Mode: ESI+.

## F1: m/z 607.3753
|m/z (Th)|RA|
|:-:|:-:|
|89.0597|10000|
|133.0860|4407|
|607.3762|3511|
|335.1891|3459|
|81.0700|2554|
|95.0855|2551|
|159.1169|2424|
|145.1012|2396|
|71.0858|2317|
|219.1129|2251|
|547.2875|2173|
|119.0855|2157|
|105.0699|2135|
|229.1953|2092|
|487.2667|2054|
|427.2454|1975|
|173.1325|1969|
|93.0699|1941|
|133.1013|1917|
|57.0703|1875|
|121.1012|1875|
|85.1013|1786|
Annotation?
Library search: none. Formula: undetermined. Small ions: 173.1325 C13H17+, 159.1169 C12H15+, 145.1012 C11H13+, 119.0855 C9H11+, 105.0699 C8H9+, 95.0855 C7H11+, 93.0699 C7H9+, 89.0597 C4H9O2+, 85.1013 C6H13+, 81.0700 C6H9+, 71.0858 C5H11+, 57.0703 C4H9+. Retention time: 6.2 min.

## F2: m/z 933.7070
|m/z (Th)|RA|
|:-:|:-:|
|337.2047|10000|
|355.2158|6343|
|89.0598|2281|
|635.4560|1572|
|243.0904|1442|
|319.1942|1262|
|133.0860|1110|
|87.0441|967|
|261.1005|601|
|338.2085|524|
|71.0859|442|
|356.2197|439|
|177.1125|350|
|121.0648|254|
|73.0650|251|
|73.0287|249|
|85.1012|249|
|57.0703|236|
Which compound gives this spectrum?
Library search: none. Formula: undetermined. Small ions: 89.0598 C4H9O2+, 87.0441 C4H7O2+. Retention time: 6.5 min.

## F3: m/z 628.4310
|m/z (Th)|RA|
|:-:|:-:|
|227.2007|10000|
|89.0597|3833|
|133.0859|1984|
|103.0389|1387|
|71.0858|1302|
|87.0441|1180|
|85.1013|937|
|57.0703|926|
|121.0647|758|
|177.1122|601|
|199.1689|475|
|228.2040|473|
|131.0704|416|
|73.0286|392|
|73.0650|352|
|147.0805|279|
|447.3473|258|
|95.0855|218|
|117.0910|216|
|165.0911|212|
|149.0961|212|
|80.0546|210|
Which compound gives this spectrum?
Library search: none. Ranked ion formulas (unconfirmed): C34H63NO7P+ (96% of fragment height); C32H64NNaO7P+ (96% of fragment height). Small ions: 121.0647 C8H9O+, 103.0389 C4H7O3+, 89.0597 C4H9O2+, 87.0441 C4H7O2+, 85.1013 C6H13+, 71.0858 C5H11+, 57.0703 C4H9+. Retention time: 6.7 min.

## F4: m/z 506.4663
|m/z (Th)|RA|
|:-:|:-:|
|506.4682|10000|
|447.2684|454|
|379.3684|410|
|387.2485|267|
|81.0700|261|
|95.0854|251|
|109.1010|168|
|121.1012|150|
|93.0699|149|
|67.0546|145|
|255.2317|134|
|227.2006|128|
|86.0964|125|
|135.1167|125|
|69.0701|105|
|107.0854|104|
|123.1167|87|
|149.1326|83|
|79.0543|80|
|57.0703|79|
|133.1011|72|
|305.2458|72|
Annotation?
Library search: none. Formula: undetermined. Small ions: 149.1326 C11H17+, 135.1167 C10H15+, 123.1167 C9H15+, 109.1010 C8H13+, 107.0854 C8H11+, 95.0854 C7H11+, 93.0699 C7H9+, 86.0964 C5H12N+, 81.0700 C6H9+, 79.0543 C6H7+, 69.0701 C5H9+, 67.0546 C5H7+, 57.0703 C4H9+. Retention time: 7.4 min.

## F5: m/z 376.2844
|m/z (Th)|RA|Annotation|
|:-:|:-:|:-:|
|120.0807|10000|C8H10N+|
|166.0862|8008|C9H12NO2+|
|109.1012|6904|C8H13+|
|95.0855|6338|C7H11+|
|83.0856|2793|C6H11+|
|81.0700|2698|C6H9+|
|359.3422|2529||
|285.2055|2418||
|165.1638|1815|C12H21+|
|183.1743|1760|C12H23O+|
|123.1167|1635|C9H15+|
|227.2006|1589|C14H27O2+|
|67.0545|1279|C5H7+|
|225.1851|1138|C14H25O2+|
|149.1075|1136||
|243.1952|1118|C14H27O3+|
|97.1011|970|C7H13+|
|71.0494|912|C4H7O+|
|69.0701|892|C5H9+|
|57.0703|886|C4H9+|
|89.0597|843||
|71.0857|789|C5H11+|
Which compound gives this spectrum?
Likely N-Tetradecanoylphenylalanine, CCCCCCCCCCCCCC(=O)NC(Cc1ccccc1)C(=O)O or a close isomer (C23H37NO3, [M+H]+). Class: Carboxylic acids and derivatives. Retention time: 7.4 min.
Structure candidates for C23H37NO3 [M+H]+, most likely first: N-Tetradecanoylphenylalanine, CCCCCCCCCCCCCC(=O)NC(Cc1ccccc1)C(=O)O: 0.21; something else: 0.79

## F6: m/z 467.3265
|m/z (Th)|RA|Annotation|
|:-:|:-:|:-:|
|188.0704|10000|C11H10NO2+|
|159.0916|3459|C10H11N2+|
|227.2005|3372|C14H27O2+|
|205.0971|3174|C11H13N2O2+|
|407.2766|2639||
|146.0599|1327|C9H8NO+|
|121.1010|1224||
|95.0855|1129|C7H11+|
|109.1011|1025|C8H13+|
|228.2039|942||
|81.0699|922|C6H9+|
|135.1166|916|C10H15+|
|347.2558|729||
|130.0651|626|C9H8N+|
|67.0545|592|C5H7+|
|189.0737|546||
|107.0854|497|C8H11+|
|71.0493|488|C4H7O+|
|93.0699|485|C7H9+|
|191.1792|454|C14H23+|
|57.0702|425|C4H9+|
|149.1321|406|C11H17+|
What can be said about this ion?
Tentatively the lipid FA 18:2 amide of tryptophan (C29H42N2O3, [M+H]+). A better scan would help confirm this. Retention time: 7.5 min.

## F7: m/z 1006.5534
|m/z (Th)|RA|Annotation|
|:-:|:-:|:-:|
|101.0596|10000|C5H9O2+|
|95.0854|4165|C7H11+|
|93.0698|3887|C7H9+|
|81.0699|3794|C6H9+|
|89.0597|3770|C4H9O2+|
|91.0542|3503|C7H7+|
|389.3199|3330|C29H41+|
|67.0545|3289|C5H7+|
|119.0854|3237|C9H11+|
|131.0854|3225|C10H11+|
|105.0698|3027|C8H9+|
|79.0543|2751|C6H7+|
|121.1011|2673||
|145.1011|2654|C11H13+|
|117.0698|2649|C9H9+|
|107.0854|2563|C8H11+|
|159.1167|2357|C12H15+|
|147.1167|2274|C11H15+|
|143.0855|2200|C11H11+|
|133.1011|2178||
|171.1166|2146|C13H15+|
|129.0697|2142|C10H9+|
Annotation?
Ion C49H84NO20+, likely [M+NH4]+ of C49H80O20; structure open. Retention time: 7.6 min.

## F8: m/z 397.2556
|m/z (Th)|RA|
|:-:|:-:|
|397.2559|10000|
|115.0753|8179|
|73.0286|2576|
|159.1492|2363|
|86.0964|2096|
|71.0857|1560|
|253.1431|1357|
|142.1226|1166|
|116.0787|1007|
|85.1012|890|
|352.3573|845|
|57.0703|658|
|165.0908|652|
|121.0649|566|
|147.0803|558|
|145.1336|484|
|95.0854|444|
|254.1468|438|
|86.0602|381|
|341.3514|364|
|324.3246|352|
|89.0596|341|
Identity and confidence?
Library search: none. Ranked ion formulas (unconfirmed): C18H33N6O4+ (82% of fragment height). Small ions: 159.1492 C8H19N2O+, 145.1336 C7H17N2O+, 142.1226 C8H16NO+, 121.0649 C8H9O+, 115.0753 C6H11O2+, 95.0854 C7H11+, 86.0964 C5H12N+, 85.1012 C6H13+, 73.0286 C3H5O2+, 71.0857 C5H11+, 57.0703 C4H9+. Retention time: 7.6 min.

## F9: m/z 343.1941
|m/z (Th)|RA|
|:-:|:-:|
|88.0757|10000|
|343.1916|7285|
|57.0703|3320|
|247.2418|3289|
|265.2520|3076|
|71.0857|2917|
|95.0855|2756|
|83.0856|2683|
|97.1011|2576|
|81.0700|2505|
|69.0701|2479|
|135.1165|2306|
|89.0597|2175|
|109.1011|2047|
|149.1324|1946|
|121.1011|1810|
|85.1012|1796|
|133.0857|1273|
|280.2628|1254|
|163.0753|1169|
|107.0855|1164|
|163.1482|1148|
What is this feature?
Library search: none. Formula: undetermined. Small ions: 163.1482 C12H19+, 149.1324 C11H17+, 135.1165 C10H15+, 109.1011 C8H13+, 107.0855 C8H11+, 97.1011 C7H13+, 95.0855 C7H11+, 89.0597 C4H9O2+, 88.0757 C4H10NO+, 85.1012 C6H13+, 83.0856 C6H11+, 81.0700 C6H9+, 71.0857 C5H11+, 69.0701 C5H9+, 57.0703 C4H9+. Retention time: 7.7 min.

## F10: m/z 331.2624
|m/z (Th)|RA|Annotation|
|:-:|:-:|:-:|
|331.2627|10000|C22H35O2+ (precursor)|
|81.0700|3628|C6H9+|
|95.0855|3240|C7H11+|
|133.1012|2595||
|161.1325|2507|C12H17+|
|121.1011|2432||
|109.1012|2292|C8H13+|
|67.0545|2269|C5H7+|
|135.1167|2218|C10H15+|
|93.0699|2145|C7H9+|
|119.0855|1975|C9H11+|
|107.0855|1918|C8H11+|
|147.1168|1904|C11H15+|
|175.1481|1831|C13H19+|
|105.0698|1437|C8H9+|
|91.0541|1361|C7H7+|
|149.1324|1311|C11H17+|
|189.1635|1263|C14H21+|
|203.1792|1229|C15H23+|
|123.1168|1105|C9H15+|
|79.0543|1047|C6H7+|
|149.0597|910|C9H9O2+|
Which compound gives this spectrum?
Tentatively the lipid FA 22:4;O (C22H36O3, [M+H-H2O]+). Retention time: 7.8 min.

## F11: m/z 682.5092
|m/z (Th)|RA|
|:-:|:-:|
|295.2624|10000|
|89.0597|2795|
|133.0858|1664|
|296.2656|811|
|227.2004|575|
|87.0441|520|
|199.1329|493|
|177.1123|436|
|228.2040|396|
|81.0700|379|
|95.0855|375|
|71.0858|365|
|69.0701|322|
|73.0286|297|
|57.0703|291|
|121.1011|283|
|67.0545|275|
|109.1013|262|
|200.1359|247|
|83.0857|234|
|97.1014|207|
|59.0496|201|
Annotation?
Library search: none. Ranked ion formulas (unconfirmed): C35H72NO11+ (88% of fragment height). Small ions: 89.0597 C4H9O2+, 87.0441 C4H7O2+. Retention time: 7.9 min.

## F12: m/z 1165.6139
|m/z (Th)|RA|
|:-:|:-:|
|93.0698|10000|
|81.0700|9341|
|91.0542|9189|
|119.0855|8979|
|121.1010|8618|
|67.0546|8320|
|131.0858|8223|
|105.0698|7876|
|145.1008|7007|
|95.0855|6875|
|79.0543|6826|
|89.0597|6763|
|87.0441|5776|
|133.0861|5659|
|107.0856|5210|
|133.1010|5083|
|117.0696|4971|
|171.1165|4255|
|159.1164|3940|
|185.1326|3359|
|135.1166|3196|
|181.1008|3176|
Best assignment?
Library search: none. Formula: undetermined. Small ions: 171.1165 C13H15+, 159.1164 C12H15+, 145.1008 C11H13+, 135.1166 C10H15+, 131.0858 C10H11+, 119.0855 C9H11+, 117.0696 C9H9+, 107.0856 C8H11+, 105.0698 C8H9+, 95.0855 C7H11+, 93.0698 C7H9+, 91.0542 C7H7+, 89.0597 C4H9O2+, 87.0441 C4H7O2+, 81.0700 C6H9+, 79.0543 C6H7+, 67.0546 C5H7+. Retention time: 8.0 min.

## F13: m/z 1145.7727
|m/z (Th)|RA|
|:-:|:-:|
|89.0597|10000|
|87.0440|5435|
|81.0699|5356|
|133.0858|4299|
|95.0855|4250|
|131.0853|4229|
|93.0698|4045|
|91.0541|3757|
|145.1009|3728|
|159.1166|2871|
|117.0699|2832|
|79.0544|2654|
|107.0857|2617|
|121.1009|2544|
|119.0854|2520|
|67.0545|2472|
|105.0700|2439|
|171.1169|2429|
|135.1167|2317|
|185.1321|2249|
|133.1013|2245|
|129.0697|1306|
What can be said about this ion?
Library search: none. Formula: undetermined. Small ions: 171.1169 C13H15+, 159.1166 C12H15+, 145.1009 C11H13+, 135.1167 C10H15+, 131.0853 C10H11+, 129.0697 C10H9+, 119.0854 C9H11+, 117.0699 C9H9+, 107.0857 C8H11+, 105.0700 C8H9+, 95.0855 C7H11+, 93.0698 C7H9+, 91.0541 C7H7+, 89.0597 C4H9O2+, 87.0440 C4H7O2+, 81.0699 C6H9+, 79.0544 C6H7+, 67.0545 C5H7+. Retention time: 8.1 min.

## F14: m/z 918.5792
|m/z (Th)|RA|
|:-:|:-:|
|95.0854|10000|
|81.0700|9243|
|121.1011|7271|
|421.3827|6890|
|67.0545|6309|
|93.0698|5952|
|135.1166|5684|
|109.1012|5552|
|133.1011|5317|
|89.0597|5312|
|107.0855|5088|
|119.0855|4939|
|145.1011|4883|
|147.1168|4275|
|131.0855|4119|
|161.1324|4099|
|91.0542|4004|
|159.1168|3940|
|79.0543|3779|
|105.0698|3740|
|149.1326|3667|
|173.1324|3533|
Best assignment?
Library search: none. Formula: undetermined. Small ions: 173.1324 C13H17+, 161.1324 C12H17+, 159.1168 C12H15+, 149.1326 C11H17+, 147.1168 C11H15+, 145.1011 C11H13+, 135.1166 C10H15+, 131.0855 C10H11+, 119.0855 C9H11+, 109.1012 C8H13+, 107.0855 C8H11+, 105.0698 C8H9+, 95.0854 C7H11+, 93.0698 C7H9+, 91.0542 C7H7+, 89.0597 C4H9O2+, 81.0700 C6H9+, 79.0543 C6H7+, 67.0545 C5H7+. Retention time: 8.3 min.

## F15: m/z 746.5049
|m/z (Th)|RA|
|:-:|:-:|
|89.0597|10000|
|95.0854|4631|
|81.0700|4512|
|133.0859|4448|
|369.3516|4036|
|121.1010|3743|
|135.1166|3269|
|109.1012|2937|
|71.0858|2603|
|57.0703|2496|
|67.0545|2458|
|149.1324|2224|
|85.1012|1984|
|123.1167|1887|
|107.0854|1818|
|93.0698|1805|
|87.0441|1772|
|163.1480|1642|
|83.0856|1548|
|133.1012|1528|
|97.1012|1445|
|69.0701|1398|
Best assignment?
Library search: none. Ranked ion formulas (unconfirmed): C39H72NO12+ (100% of fragment height). Small ions: 163.1480 C12H19+, 149.1324 C11H17+, 135.1166 C10H15+, 123.1167 C9H15+, 109.1012 C8H13+, 107.0854 C8H11+, 97.1012 C7H13+, 95.0854 C7H11+, 93.0698 C7H9+, 89.0597 C4H9O2+, 87.0441 C4H7O2+, 85.1012 C6H13+, 83.0856 C6H11+, 81.0700 C6H9+, 71.0858 C5H11+, 69.0701 C5H9+, 67.0545 C5H7+, 57.0703 C4H9+. Retention time: 8.3 min.

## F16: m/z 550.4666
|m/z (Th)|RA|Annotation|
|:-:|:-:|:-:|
|89.0596|10000||
|133.0858|5688||
|95.0854|3835|C7H11+|
|311.2939|3669||
|81.0700|2942|C6H9+|
|491.3305|2769||
|97.1009|2417|C7H13+|
|69.0701|2275|C5H9+|
|71.0861|2106|C5H11+|
|57.0705|2096|C4H9+|
|83.0858|2084|C6H11+|
|109.1013|1952|C8H13+|
|121.1015|1650||
|431.3133|1610||
|177.1124|1483||
|283.1761|1360|C12H27O7+|
|67.0548|1331|C5H7+|
|111.1171|1310|C8H15+|
|135.1172|1296|C10H15+|
|79.0545|1251|C6H7+|
|93.0694|923|C7H9+|
|149.1328|754|C11H17+|
Best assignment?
Tentatively CCCCCCCCC=CCCCCCCCCOCCOCCOCCOCCOCCOCCO or a related isomer (C30H60O7, [M+NH4]+). Class: Organooxygen compounds. Retention time: 8.5 min.
Structure candidates for C30H60O7 [M+NH4]+, most likely first: CCCCCCCCC=CCCCCCCCCOCCOCCOCCOCCOCCOCCO: 0.59; something else: 0.41

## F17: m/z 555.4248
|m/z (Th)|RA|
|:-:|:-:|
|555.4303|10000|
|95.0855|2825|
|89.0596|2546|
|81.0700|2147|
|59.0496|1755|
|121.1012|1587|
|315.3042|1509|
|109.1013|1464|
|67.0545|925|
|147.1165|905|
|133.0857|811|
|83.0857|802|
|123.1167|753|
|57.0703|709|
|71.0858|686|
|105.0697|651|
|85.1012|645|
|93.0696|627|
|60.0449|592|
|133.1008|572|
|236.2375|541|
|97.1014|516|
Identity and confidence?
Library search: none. Formula: undetermined. Small ions: 147.1165 C11H15+, 123.1167 C9H15+, 109.1013 C8H13+, 105.0697 C8H9+, 97.1014 C7H13+, 95.0855 C7H11+, 93.0696 C7H9+, 89.0596 C4H9O2+, 85.1012 C6H13+, 83.0857 C6H11+, 81.0700 C6H9+, 71.0858 C5H11+, 67.0545 C5H7+, 60.0449 C2H6NO+, 59.0496 C3H7O+, 57.0703 C4H9+. Retention time: 8.5 min.

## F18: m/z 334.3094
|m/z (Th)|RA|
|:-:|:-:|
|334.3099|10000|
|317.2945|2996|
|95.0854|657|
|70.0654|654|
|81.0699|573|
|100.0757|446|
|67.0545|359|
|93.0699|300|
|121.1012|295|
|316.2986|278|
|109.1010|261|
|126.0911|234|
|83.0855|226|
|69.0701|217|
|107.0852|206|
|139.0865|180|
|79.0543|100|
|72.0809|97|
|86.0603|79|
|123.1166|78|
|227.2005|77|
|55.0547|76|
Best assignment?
The ion is C22H40NO+. Retention time: 8.7 min.

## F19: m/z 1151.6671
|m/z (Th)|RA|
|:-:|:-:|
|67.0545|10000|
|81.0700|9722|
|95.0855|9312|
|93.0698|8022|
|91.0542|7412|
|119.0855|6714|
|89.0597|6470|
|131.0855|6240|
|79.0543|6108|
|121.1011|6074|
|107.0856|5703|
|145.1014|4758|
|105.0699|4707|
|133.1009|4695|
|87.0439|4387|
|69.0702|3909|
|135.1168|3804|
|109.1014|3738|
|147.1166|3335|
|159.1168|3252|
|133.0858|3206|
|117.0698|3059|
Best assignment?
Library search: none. Formula: undetermined. Small ions: 159.1168 C12H15+, 147.1166 C11H15+, 145.1014 C11H13+, 135.1168 C10H15+, 131.0855 C10H11+, 119.0855 C9H11+, 117.0698 C9H9+, 109.1014 C8H13+, 107.0856 C8H11+, 105.0699 C8H9+, 95.0855 C7H11+, 93.0698 C7H9+, 91.0542 C7H7+, 89.0597 C4H9O2+, 87.0439 C4H7O2+, 81.0700 C6H9+, 79.0543 C6H7+, 69.0702 C5H9+, 67.0545 C5H7+. Retention time: 8.7 min.

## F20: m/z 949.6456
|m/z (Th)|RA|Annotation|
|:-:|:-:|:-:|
|89.0597|10000|C4H9O2+|
|87.0441|5396|C4H7O2+|
|81.0700|5073|C6H9+|
|93.0698|4944|C7H9+|
|95.0854|4907|C7H11+|
|133.0860|4546||
|67.0545|4458|C5H7+|
|131.0853|4238|C10H11+|
|107.0856|3953|C8H11+|
|91.0542|3633|C7H7+|
|79.0544|3608|C6H7+|
|121.1013|3438||
|133.1012|3372||
|105.0697|3354|C8H9+|
|71.0857|2776|C5H11+|
|119.0854|2700|C9H11+|
|135.1166|2499|C10H15+|
|85.1011|2423|C6H13+|
|949.6324|2351|C48H94NaO16+ (precursor)|
|57.0702|2327|C4H9+|
|145.1011|2151|C11H13+|
|171.1167|2089|C13H15+|
What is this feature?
Ion C48H94NaO16+, likely [M+Na]+ of C48H94O16; structure open. This ion alone may not settle the call. Retention time: 8.9 min.

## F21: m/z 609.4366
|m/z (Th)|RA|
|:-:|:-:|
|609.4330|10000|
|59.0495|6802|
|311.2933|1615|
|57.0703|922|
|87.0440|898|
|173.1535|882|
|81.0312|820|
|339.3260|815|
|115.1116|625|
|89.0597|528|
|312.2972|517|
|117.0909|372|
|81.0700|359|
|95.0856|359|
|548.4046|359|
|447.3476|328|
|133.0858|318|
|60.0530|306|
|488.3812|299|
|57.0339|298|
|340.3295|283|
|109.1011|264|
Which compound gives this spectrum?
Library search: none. Ranked ion formulas (unconfirmed): C35H61O8+ (80% of fragment height). Small ions: 117.0909 C6H13O2+, 115.1116 C7H15O+, 95.0856 C7H11+, 89.0597 C4H9O2+, 87.0440 C4H7O2+, 81.0700 C6H9+, 59.0495 C3H7O+, 57.0703 C4H9+. Retention time: 9.0 min.

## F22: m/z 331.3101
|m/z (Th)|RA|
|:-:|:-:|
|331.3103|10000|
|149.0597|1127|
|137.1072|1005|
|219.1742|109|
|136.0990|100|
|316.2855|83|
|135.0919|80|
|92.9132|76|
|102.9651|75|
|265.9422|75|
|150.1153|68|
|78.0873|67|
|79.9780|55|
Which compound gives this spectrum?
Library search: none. Formula: undetermined. Small ions: 137.1072 C8H13N2+, 135.0919 C8H11N2+. Retention time: 9.1 min.

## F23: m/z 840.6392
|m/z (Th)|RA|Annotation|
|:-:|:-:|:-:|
|227.2005|10000|C14H27O2+|
|199.1690|1504|C12H23O2+|
|255.2314|1284|C16H31O2+|
|228.2036|442||
Identity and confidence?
Tentatively CCCCCCCCCCCC(=O)OCCOCCOCCOCCOCCOCCOCCOCCOCCOCCOC(=O)CCCCCCCCCCC or a related isomer (C44H86O13, [M+NH4]+). Retention time: 9.3 min.
Structure candidates for C44H86O13 [M+NH4]+, most likely first: CCCCCCCCCCCC(=O)OCCOCCOCCOCCOCCOCCOCCOCCOCCOCCOC(=O)CCCCCCCCCCC: 0.39; CCCCCCCCCCCCCC(=O)OCCOCCOCCOCCOCCOCCOCCOCCOCCOCCOC(=O)CCCCCCCCC (in silico): 0.07; something else: 0.54

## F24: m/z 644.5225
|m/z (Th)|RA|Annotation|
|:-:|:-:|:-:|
|294.2418|10000|C18H32NO2+|
|237.2211|8506|C16H29O+|
|145.0607|6245|C5H9N2O3+|
|59.0495|6060|C3H7O+|
|106.0501|3889|C3H8NO3+|
|381.2752|3806||
|266.2476|2991|C17H32NO+|
|97.1012|1913|C7H13+|
|312.2525|1904|C18H34NO3+|
|399.2858|1904|C21H39N2O5+|
|69.0701|1647|C5H9+|
|117.0546|1069|C5H9O3+|
|316.2479|1027|C17H34NO4+|
|71.0860|967|C5H11+|
|83.0858|919|C6H11+|
|89.0596|906||
|60.0448|878|C2H6NO+|
|57.0703|854|C4H9+|
|121.1011|849||
|609.4816|802|C35H65N2O6+ (loss of H2O + NH3)|
|81.0699|736|C6H9+|
|117.0912|724|C6H13O2+|
What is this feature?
Tentatively CCCCCCCCCCC(=O)OC(CCCCCCCCCC)CCCCCCCC(=O)NCC(=O)NC(CO)C(=O)O or a related isomer (C35H66N2O7, [M+NH4]+). Class: Carboxylic acids and derivatives. Retention time: 9.4 min.

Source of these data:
Organism: Homo sapiens
Mass spectrometer: Q Exactive
Study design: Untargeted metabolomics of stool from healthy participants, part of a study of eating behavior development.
Sample metadata: material: stool; extract: ethanol-water (9:1); clinical group: healthy; method: C18 RP-UHPLC, Q Exactive, positive mode
Project: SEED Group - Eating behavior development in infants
Keywords: Metabolomics
